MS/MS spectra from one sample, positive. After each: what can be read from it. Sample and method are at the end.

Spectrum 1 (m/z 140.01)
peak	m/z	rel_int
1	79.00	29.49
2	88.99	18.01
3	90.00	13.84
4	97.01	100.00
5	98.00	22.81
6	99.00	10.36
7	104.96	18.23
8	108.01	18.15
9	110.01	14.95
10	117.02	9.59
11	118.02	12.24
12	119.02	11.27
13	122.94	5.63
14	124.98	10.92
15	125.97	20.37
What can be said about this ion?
Tentative composition C2H7NO4P+. Confidence 0.63. RT = 1.3 min.
Possible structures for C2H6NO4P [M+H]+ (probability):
- carbamoyloxy(methyl)phosphinic acid, CP(=O)(O)OC(N)=O 11%
- not listed 89%

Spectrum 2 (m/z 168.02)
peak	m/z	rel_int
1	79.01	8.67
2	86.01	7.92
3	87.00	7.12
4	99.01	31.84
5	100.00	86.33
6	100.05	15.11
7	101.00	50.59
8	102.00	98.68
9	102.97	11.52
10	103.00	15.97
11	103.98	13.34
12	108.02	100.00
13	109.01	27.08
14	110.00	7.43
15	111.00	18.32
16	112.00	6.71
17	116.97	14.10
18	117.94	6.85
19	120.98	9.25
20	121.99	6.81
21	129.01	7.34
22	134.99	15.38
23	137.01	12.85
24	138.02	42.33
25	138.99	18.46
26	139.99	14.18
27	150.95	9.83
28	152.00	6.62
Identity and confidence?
Reads as magnesium adduct ion (MgC5H8N2OS+). Confidence 0.67. RT = 1.3 min

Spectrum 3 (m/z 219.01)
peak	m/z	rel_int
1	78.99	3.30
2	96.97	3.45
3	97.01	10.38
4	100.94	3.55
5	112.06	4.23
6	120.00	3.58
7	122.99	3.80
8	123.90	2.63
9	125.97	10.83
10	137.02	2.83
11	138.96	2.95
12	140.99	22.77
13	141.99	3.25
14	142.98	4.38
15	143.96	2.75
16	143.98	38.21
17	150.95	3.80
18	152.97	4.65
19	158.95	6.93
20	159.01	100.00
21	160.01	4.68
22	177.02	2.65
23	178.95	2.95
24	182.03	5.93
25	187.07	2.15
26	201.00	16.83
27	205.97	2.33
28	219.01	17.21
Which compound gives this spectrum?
Reads as inorganic or metal-containing ion. A better scan would help confirm this. Confidence 0.64. RT = 1.2 min

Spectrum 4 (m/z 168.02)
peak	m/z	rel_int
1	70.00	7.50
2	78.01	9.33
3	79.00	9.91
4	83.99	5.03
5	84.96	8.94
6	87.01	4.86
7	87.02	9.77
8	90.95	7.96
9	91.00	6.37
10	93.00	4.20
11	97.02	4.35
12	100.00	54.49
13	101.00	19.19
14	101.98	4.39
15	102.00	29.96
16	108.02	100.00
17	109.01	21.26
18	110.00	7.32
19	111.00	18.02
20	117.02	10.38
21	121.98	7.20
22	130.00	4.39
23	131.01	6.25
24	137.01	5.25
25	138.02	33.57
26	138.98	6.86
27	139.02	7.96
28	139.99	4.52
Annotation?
Reads as magnesium adduct ion (MgC5H8N2OS+). Confidence 0.67. RT = 1.3 min

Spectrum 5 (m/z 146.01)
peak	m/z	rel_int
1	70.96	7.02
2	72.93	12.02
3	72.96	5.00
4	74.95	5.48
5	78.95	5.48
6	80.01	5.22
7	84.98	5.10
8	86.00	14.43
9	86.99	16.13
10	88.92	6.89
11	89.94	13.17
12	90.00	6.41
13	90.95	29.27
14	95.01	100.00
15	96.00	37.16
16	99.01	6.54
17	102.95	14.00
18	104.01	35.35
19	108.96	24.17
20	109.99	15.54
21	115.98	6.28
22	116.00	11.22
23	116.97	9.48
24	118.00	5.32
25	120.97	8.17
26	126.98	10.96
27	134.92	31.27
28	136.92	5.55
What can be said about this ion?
Reads as inorganic or metal-containing ion. A better scan would help confirm this. Confidence 0.78. RT = 1.2 min

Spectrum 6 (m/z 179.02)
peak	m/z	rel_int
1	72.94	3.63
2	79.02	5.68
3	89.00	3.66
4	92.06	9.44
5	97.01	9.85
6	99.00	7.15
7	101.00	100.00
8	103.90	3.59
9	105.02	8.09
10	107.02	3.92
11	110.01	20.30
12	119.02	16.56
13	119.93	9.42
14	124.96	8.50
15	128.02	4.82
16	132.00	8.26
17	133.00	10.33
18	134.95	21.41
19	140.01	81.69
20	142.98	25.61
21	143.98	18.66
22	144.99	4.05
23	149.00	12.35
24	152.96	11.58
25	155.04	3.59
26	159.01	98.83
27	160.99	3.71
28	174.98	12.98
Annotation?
Tentative composition C4H12NaO2S2+. A better scan would help confirm this. RT = 1.4 min

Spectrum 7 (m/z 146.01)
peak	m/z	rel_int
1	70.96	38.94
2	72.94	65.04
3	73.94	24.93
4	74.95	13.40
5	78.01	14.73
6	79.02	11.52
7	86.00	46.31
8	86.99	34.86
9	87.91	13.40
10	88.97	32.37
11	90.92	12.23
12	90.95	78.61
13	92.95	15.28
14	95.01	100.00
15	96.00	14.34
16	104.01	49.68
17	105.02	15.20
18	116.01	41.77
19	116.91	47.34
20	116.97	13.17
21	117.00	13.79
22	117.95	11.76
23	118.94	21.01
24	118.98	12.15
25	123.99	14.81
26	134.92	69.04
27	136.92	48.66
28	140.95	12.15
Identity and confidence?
Reads as inorganic or metal-containing ion. Confidence 0.80. RT = 1.3 min

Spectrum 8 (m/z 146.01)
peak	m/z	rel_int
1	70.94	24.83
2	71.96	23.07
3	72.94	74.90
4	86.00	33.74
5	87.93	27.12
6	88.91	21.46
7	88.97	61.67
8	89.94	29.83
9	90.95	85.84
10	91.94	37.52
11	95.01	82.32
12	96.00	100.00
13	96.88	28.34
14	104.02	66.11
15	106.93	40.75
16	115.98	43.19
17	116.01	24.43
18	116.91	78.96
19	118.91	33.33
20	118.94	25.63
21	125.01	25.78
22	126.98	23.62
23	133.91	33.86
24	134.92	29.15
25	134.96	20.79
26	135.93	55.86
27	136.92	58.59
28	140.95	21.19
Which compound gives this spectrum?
Reads as inorganic or metal-containing ion. A better scan would help confirm this. Confidence 0.78. RT = 1.3 min

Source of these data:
Acquired on: Maxis II HD Bruker q-TOF
Sample metadata: run type: standard
Dataset: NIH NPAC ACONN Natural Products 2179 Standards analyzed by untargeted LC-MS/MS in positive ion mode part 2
